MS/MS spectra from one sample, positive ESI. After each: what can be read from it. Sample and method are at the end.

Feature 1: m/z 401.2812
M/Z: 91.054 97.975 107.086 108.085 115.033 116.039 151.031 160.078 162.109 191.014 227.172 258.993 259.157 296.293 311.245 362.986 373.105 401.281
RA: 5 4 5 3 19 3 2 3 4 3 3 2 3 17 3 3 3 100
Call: By mass alone: 107.086 C8H11+, 91.054 C7H7+. No confident formula. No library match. Observed at 374 s.

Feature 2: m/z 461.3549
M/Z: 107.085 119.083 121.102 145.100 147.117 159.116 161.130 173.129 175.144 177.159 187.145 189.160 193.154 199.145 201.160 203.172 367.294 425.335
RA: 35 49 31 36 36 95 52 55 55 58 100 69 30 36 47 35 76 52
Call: Tentative composition C29H47O4+. The selected precursor is its M+2 isotope peak. Observed at 366 s.

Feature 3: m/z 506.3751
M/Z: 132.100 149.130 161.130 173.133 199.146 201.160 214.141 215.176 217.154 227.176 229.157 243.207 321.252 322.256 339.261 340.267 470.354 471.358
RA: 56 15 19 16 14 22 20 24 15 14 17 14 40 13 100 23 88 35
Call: Losses from the precursor: 2 H2O to 470.354. By mass alone: 173.133 C13H17+. No confident formula. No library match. Observed at 371 s.

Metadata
Species: Mus musculus
Mass spectrometer: impact
Study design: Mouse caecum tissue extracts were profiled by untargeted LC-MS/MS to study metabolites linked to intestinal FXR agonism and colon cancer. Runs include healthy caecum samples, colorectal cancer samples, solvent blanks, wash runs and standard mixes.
This injection: health: healthy; method: C18 RP-UHPLC, Bruker Maxis Impact, positive ESI; material: caecum tissue; extract: methanol-water (1:1)
Dataset: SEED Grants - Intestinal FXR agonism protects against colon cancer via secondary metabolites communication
Tags: SEED Grants, Mouse, GNPS, Metabolomics
Accession: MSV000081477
